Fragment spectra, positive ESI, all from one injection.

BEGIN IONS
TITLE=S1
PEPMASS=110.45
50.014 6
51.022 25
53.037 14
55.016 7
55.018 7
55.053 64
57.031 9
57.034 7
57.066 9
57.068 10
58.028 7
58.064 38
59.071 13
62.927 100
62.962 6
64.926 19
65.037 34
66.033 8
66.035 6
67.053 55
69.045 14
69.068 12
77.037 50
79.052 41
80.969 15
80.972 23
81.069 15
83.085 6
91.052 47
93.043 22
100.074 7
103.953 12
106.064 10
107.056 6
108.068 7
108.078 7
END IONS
Not annotated. Observed at 26.7 min.

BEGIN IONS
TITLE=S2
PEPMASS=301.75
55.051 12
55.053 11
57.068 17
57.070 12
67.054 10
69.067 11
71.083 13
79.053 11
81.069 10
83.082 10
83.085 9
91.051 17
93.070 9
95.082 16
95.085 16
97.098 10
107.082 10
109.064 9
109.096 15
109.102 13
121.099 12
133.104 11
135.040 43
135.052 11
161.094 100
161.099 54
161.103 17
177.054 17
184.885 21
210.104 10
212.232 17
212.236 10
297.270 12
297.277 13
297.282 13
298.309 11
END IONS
Small ions: 93.070 C7H9+, 67.054 C5H7+, 57.070 C4H9+. Observed at 26.7 min.

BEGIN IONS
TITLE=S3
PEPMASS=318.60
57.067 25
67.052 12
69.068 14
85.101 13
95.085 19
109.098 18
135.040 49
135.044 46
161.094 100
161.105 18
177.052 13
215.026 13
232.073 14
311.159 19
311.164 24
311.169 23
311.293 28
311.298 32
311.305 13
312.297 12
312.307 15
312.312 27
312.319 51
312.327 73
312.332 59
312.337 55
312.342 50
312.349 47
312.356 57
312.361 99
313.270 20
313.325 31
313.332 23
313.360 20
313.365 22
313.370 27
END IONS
Small ions: 95.085 C7H11+, 85.101 C6H13+. Observed at 26.7 min.

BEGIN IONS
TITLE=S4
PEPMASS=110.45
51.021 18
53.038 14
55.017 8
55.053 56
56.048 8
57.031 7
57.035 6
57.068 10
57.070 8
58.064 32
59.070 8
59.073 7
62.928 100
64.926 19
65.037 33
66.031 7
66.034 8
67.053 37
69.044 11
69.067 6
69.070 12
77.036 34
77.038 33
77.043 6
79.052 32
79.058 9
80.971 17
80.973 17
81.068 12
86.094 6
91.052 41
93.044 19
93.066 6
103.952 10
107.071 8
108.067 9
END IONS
Not annotated. Observed at 26.7 min.

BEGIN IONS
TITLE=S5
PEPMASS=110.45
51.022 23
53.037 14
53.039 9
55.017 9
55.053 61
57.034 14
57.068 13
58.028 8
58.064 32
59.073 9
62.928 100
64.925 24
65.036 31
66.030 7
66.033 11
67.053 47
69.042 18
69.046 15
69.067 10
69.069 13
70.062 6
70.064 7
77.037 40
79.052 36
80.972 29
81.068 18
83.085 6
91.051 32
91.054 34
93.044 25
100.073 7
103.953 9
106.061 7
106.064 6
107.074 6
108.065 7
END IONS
Not annotated. Observed at 26.7 min.

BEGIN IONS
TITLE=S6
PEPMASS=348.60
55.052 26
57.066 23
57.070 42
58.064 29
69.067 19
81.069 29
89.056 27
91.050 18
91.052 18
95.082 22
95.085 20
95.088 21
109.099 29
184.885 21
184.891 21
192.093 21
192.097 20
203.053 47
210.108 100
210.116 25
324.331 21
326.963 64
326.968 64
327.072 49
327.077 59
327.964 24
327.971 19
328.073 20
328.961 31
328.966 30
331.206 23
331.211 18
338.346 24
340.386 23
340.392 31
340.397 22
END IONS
Small ions: 95.085 C7H11+, 57.070 C4H9+. Observed at 26.7 min.

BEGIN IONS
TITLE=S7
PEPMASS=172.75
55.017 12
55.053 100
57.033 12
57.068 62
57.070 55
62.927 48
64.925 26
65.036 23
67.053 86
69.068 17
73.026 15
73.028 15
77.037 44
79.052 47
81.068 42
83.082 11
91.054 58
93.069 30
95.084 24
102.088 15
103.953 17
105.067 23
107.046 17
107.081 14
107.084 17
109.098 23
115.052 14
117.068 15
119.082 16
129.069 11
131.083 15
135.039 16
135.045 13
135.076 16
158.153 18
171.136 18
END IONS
Unknown. Observed at 26.7 min.

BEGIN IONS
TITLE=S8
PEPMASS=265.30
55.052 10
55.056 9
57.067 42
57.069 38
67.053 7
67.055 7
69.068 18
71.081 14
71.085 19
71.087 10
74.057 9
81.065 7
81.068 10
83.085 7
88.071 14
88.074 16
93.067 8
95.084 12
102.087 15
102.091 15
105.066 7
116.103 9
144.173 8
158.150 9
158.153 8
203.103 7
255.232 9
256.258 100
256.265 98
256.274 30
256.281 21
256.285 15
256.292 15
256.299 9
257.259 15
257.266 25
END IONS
Not annotated. Observed at 26.7 min.

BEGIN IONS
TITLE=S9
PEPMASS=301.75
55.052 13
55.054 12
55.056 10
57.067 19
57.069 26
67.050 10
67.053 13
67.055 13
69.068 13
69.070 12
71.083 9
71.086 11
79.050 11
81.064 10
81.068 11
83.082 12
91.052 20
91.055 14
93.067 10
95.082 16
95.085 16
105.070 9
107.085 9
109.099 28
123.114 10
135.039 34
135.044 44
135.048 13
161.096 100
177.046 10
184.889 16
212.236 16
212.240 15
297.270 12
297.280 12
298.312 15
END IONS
Small ions: 95.085 C7H11+, 71.086 C5H11+, 69.070 C5H9+, 55.054 C4H7+. Observed at 26.7 min.

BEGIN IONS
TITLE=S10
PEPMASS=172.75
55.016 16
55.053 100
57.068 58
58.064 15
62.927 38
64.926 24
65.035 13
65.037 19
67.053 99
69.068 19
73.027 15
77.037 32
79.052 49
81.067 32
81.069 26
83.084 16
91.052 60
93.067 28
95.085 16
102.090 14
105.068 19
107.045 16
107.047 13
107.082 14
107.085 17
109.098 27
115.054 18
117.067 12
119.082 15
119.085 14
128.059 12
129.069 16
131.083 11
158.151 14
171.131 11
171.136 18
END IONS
No confident match or formula. Observed at 26.7 min.

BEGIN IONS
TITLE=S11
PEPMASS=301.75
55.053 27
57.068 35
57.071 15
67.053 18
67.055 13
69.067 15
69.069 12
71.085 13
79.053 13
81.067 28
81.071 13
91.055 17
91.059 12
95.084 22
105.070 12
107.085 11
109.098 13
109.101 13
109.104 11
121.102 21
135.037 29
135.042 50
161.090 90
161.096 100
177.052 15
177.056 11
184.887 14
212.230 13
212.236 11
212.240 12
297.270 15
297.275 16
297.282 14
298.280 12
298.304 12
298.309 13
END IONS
No annotation. Observed at 26.7 min.

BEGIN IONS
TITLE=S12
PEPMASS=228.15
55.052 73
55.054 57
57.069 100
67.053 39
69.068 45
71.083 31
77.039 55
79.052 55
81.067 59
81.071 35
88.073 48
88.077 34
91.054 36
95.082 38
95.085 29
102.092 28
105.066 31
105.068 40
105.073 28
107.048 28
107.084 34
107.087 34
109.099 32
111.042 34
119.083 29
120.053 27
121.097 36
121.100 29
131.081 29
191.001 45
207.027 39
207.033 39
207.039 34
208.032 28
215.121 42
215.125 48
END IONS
Small ions: 121.097 C4H13N2O2+, 95.085 C7H11+, 55.054 C4H7+. Observed at 26.7 min.

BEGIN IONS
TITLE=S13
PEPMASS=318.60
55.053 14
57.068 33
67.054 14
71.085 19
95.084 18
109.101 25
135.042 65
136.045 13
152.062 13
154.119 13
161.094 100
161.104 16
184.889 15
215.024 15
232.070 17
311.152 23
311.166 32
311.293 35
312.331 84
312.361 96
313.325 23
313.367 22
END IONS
Small ions: 67.054 C5H7+. Observed at 26.7 min.

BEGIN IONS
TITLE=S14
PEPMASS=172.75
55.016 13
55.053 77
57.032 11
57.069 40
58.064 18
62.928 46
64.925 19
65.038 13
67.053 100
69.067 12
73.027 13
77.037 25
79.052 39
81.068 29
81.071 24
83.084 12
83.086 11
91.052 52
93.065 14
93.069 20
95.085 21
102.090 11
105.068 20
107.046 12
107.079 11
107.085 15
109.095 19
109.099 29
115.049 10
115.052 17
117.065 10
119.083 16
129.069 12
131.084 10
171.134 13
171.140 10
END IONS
Unassigned. Observed at 26.7 min.

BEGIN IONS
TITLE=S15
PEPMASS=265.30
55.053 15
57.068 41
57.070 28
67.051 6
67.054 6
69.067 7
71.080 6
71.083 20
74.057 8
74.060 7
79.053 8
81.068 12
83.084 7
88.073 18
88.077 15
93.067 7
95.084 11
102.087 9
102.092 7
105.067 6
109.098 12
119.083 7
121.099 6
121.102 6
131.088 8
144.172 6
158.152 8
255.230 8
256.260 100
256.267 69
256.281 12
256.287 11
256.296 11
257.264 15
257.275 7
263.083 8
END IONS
Small ions: 57.070 C4H9+. Observed at 26.7 min.

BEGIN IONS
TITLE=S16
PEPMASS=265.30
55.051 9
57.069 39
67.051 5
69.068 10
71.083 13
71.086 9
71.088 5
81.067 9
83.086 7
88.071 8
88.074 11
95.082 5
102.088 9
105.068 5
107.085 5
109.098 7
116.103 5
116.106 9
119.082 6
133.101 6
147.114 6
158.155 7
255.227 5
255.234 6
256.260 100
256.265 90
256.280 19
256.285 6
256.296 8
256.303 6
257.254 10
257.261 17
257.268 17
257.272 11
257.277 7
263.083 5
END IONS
Unassigned. Observed at 26.7 min.

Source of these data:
Organism listed for the study: Water
Material: drinking water passive sampler extract
Method: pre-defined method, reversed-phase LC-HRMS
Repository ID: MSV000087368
